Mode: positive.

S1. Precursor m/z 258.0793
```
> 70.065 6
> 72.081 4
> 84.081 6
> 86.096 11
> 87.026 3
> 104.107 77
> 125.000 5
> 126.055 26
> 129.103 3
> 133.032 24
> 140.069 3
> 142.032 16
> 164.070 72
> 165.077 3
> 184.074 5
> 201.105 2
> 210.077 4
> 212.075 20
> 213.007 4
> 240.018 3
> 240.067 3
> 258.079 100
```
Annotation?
Ion C11H16NO4S+, likely [M+H]+ of C11H15NO4S; structure open. Class: Carboxylic acids and derivatives. (p = 0.97). tR 75 s.
Structure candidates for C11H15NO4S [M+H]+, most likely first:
  CSCCC(C(=O)O)n1c(C)cc(O)cc1=O, p=28%
  CSCCC(C(=O)O)n1ccc(=O)c(O)c1C, p=8%
  none of these, p=64%
Assigned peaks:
  70.065: C4H8N+
  72.081: C4H10N+
  84.081: C5H10N+
  86.096: C5H12N+
  126.055: C6H8NO2+
  133.032: C5H9O2S+
  142.032: C6H8NOS+
  164.070: C9H10NO2+ loss of C2H6O2S
  210.077: C10H12NO4+ loss of CH4S
  212.075: C10H14NO2S+ loss of CH2O2
  258.079: C11H16NO4S+ precursor

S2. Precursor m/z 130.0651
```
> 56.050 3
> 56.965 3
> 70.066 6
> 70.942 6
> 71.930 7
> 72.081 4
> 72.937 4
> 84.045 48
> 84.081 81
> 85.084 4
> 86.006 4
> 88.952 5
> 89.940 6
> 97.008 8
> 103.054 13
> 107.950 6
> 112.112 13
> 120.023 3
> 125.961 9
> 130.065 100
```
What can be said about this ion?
Ion formula C9H8N+; adduct and structure open. Possibly formed in the source. tR 79 s.

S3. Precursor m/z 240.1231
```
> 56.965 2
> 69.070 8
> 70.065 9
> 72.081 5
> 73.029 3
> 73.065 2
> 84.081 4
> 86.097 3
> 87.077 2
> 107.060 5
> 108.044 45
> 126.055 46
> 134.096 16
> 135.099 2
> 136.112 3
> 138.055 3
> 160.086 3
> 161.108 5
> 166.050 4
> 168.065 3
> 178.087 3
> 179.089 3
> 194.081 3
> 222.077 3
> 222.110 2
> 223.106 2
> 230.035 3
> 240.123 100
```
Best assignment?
Ion C12H18NO4+, likely [M+H]+ of C12H17NO4; structure open. (p = 0.80). tR 78 s.
Assigned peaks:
  69.070: C5H9+
  70.065: C4H8N+
  72.081: C4H10N+
  73.029: C3H5O2+
  73.065: C4H9O+
  84.081: C5H10N+
  86.097: C5H12N+
  108.044: C6H6NO+
  126.055: C6H8NO2+
  134.096: C9H12N+
  136.112: C9H14N+
  138.055: C7H8NO2+
  166.050: C8H8NO3+ loss of C4H10O
  168.065: C8H10NO3+ loss of C4H8O
  178.087: C10H12NO2+ loss of C2H6O2
  194.081: C10H12NO3+ loss of C2H6O
  240.123: C12H18NO4+ precursor

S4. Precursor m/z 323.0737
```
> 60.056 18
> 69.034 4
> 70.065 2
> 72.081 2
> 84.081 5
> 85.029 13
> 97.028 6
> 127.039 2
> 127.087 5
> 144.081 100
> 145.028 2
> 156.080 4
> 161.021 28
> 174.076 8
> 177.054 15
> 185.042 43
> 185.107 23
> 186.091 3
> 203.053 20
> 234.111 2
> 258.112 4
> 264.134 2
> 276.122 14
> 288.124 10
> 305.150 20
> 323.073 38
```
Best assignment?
Ion formula C13H16NaO8+; adduct and structure open. tR 74 s.

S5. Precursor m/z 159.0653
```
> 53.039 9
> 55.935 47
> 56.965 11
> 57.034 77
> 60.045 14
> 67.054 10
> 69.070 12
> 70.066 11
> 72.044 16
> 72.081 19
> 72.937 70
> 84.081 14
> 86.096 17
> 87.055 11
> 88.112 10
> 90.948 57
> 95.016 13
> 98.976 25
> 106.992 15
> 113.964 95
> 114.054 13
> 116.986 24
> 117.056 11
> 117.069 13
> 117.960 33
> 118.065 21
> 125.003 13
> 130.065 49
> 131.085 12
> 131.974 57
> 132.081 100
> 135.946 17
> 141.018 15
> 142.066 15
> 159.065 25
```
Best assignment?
Low-mass fragments fit 87.055 C3H7N2O+, 69.070 C5H9+, 67.054 C5H7+, 57.034 C3H5O+, 53.039 C4H5+. No confident formula. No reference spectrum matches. tR 80 s.

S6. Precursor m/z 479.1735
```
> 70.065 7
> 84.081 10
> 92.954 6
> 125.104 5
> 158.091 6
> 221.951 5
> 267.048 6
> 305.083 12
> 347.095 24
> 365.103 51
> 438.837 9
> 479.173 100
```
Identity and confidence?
Low-mass fragments fit 84.081 C5H10N+, 70.065 C4H8N+. No confident formula. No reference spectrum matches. tR 73 s.

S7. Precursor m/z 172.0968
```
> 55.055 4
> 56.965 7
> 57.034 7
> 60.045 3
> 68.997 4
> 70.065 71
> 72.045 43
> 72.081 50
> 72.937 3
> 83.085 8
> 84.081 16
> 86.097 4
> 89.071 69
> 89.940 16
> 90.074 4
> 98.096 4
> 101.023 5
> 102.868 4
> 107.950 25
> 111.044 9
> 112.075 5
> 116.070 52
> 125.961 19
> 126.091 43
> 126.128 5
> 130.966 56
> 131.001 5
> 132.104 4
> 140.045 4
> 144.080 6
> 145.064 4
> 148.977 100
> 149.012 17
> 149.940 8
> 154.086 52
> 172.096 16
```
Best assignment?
Ion C8H14NO3+, likely [M+H]+ of C8H13NO3; structure open. (p = 0.91). tR 73 s.
Structure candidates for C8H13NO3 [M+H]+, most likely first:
  1-propanoylproline, CCC(=O)N1CCCC1C(=O)O, p=14%
  none of these, p=86%
Assigned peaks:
  57.034: C3H5O+
  70.065: C4H8N+
  72.045: C3H6NO+
  72.081: C4H10N+
  83.085: C6H11+ loss of C2H3NO3
  84.081: C5H10N+ loss of C3H4O3
  101.023: C4H5O3+ loss of C4H9N
  111.044: C6H7O2+ loss of C2H7NO
  112.075: C6H10NO+ loss of C2H4O2
  116.070: C5H10NO2+ loss of C3H4O
  126.091: C7H12NO+ loss of CH2O2
  154.086: C8H12NO2+ loss of H2O
  172.096: C8H14NO3+ precursor

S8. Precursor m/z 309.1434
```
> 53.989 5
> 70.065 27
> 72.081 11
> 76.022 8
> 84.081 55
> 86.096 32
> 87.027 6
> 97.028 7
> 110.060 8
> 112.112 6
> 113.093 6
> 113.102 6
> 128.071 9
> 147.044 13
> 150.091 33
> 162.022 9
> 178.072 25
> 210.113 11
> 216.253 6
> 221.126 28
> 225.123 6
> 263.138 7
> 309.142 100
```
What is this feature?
Losses from the precursor: CH2O2 to 263.138. Ranked ion formulas (unconfirmed): C15H21N2O5+ (score 0.61, explains 75%). If right, neutral C15H20N2O5, [M+H]+. Assuming C15H21N2O5+: assigned ions: 263.138 C14H19N2O3+, 225.123 C11H17N2O3+, 210.113 C11H16NO3+, 178.072 C6H12NO5+, 150.091 C9H12NO+, 147.044 C9H7O2+, 128.071 C6H10NO2+, 112.112 C7H14N+, 110.060 C6H8NO+, 97.028 C5H5O2+, 86.096 C5H12N+, 84.081 C5H10N+, 72.081 C4H10N+, 70.065 C4H8N+. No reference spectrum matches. tR 74 s.

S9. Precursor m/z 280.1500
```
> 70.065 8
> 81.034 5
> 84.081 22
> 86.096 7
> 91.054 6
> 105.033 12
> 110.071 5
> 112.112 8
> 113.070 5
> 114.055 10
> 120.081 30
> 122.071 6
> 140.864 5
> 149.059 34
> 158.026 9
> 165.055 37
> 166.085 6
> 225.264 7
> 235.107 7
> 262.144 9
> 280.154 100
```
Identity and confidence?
Low-mass fragments fit 114.055 C5H8NO2+, 113.070 C5H9N2O+, 112.112 C7H14N+, 86.096 C5H12N+, 84.081 C5H10N+, 81.034 C5H5O+, 70.065 C4H8N+. No confident formula. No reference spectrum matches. tR 77 s.

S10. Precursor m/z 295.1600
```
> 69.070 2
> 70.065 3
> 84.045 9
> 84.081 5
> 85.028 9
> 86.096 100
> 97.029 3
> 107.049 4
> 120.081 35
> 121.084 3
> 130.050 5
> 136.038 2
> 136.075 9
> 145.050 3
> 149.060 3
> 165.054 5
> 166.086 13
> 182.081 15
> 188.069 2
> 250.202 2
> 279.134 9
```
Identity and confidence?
Low-mass fragments fit 136.075 C8H10NO+, 120.081 C8H10N+, 86.096 C5H12N+, 85.028 C4H5O2+, 84.081 C5H10N+, 84.045 C4H6NO+. No confident formula. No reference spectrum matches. tR 77 s.

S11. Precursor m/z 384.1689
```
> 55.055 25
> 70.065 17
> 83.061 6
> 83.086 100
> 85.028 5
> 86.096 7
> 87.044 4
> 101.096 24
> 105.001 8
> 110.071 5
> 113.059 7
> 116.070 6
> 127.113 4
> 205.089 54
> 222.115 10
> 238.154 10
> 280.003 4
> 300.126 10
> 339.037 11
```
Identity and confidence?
Ion C15H30NO8S+, likely [M+H]+ of C15H29NO8S; structure open. (p = 0.89). tR 75 s.
Structure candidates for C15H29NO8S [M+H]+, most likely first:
  NC(CSCCCCCCOC1OC(CO)C(O)C(O)C1O)C(=O)O (in silico), p=18%
  none of these, p=82%
Assigned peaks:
  55.055: C4H7+
  70.065: C4H8N+
  83.086: C6H11+
  85.028: C4H5O2+
  86.096: C5H12N+
  101.096: C6H13O+
  105.001: C3H5O2S+
  113.059: C6H9O2+
  116.070: C5H10NO2+
  205.089: C9H17O3S+
  222.115: C9H20NO3S+
  300.126: C14H22NO4S+ loss of CH8O4

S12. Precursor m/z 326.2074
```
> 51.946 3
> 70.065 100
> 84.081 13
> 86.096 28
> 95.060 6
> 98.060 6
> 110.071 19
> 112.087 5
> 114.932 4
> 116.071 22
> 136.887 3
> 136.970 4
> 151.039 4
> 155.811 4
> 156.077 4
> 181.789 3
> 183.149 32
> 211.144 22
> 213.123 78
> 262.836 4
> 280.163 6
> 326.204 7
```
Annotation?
[M+H]+ of C16H27N3O4; a weak lead is Ile-Pro-Pro, CCC(C)C(N)C(=O)N1CCCC1C(=O)N1CCCC1C(=O)O or something close to it. Class: Polypeptides. (p = 0.56). tR 76 s.
Structure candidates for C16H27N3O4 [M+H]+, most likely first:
  Ile-Pro-Pro, CCC(C)C(N)C(=O)N1CCCC1C(=O)N1CCCC1C(=O)O, p=56%
  Leu-Pro-Pro, CC(C)CC(N)C(=O)N1CCCC1C(=O)N1CCCC1C(=O)O, p=13%
  none of these, p=31%
Assigned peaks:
  70.065: C4H8N+
  84.081: C5H10N+
  86.096: C5H12N+
  95.060: C5H7N2+
  98.060: C5H8NO+
  110.071: C5H8N3+
  112.087: C5H10N3+
  116.071: C5H10NO2+
  151.039: C8H7O3+
  156.077: C6H10N3O2+
  183.149: C10H19N2O+
  211.144: C11H19N2O2+
  213.123: C10H17N2O3+
  326.204: C16H28N3O4+ precursor

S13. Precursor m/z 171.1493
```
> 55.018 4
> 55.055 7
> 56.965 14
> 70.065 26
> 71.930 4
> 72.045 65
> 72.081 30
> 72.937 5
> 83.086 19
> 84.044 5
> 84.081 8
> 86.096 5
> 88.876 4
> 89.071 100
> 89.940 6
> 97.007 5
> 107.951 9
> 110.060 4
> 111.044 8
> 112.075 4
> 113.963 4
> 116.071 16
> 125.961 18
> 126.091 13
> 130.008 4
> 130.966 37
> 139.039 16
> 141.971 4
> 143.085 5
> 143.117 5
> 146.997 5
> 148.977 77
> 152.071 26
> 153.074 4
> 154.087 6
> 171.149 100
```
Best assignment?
Tentatively 3-Cyclohexyl-1,1-dimethylurea, CN(C)C(=O)NC1CCCCC1 (C9H18N2O, [M+H]+). (p = 0.56). tR 77 s.
Structure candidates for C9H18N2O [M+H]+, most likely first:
  3-Cyclohexyl-1,1-dimethylurea, CN(C)C(=O)NC1CCCCC1, p=56%
  none of these, p=44%
Assigned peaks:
  55.055: C4H7+
  70.065: C4H8N+
  72.045: C3H6NO+ loss of C6H13N
  72.081: C4H10N+ loss of C5H9NO
  83.086: C6H11+ loss of C3H8N2O
  84.044: C4H6NO+ loss of C5H13N
  84.081: C5H10N+ loss of C4H9NO
  86.096: C5H12N+ loss of C4H7NO
  89.071: C3H9N2O+ loss of C6H10
  126.091: C7H12NO+ loss of C2H7N
  143.117: C7H15N2O+ loss of C2H4
  171.149: C9H19N2O+ precursor

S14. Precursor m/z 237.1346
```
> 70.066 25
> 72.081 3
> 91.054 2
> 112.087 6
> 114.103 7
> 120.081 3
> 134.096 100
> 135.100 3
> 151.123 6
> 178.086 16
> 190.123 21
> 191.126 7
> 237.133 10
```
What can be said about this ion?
Low-mass fragments fit 151.123 C9H15N2+, 134.096 C9H12N+, 114.103 C5H12N3+, 112.087 C5H10N3+, 70.066 C4H8N+. Ranked ion formulas (unconfirmed): C11H17N4O2+ (score 0.10, explains 78%). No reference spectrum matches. tR 80 s.

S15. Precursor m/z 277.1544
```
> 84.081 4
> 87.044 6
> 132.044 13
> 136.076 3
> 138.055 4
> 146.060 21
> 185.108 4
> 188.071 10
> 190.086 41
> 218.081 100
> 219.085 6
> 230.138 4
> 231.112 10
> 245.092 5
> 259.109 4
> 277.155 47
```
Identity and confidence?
Ion formula probably C15H21N2O3+. (p = 0.82). tR 74 s.
Assigned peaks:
  84.081: C5H10N+
  87.044: C4H7O2+
  132.044: C8H6NO+
  146.060: C9H8NO+
  185.108: C12H13N2+ loss of C3H8O3
  188.071: C11H10NO2+ loss of C4H11NO
  190.086: C11H12NO2+ loss of C4H9NO
  218.081: C12H12NO3+ loss of C3H9N
  231.112: C13H15N2O2+ loss of C2H6O
  277.155: C15H21N2O3+ precursor

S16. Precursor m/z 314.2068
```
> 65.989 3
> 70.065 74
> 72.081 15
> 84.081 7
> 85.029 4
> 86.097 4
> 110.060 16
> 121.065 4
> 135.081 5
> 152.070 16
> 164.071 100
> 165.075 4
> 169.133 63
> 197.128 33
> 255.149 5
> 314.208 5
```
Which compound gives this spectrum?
Ion C15H28N3O4+, likely [M+H]+ of C15H27N3O4; structure open. (p = 0.80). tR 75 s.
Structure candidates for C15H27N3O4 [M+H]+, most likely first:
  Pro-Val-Val, CC(C)C(NC(=O)C(NC(=O)C1CCCN1)C(C)C)C(=O)O, p=30%
  Val-Pro-Val, CC(C)C(N)C(=O)N1CCCC1C(=O)NC(C(=O)O)C(C)C, p=10%
  none of these, p=60%
Assigned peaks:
  70.065: C4H8N+
  72.081: C4H10N+
  84.081: C5H10N+
  85.029: C4H5O2+
  86.097: C5H12N+
  110.060: C6H8NO+
  121.065: C8H9O+
  135.081: C9H11O+
  152.070: C8H10NO2+
  164.071: C9H10NO2+
  169.133: C9H17N2O+
  197.128: C10H17N2O2+
  314.208: C15H28N3O4+ precursor

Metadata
Source given for the study: C57BL/6N
Instrument: Q Exactive
Time: pre sleep deprivation
Latitude and longitude as deposited: 42.06 N, 87.67 W
Extract: methanol-water (1:1)
Material: control food
Method: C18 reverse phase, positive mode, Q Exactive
Study: ONR Primary - Stool
Repository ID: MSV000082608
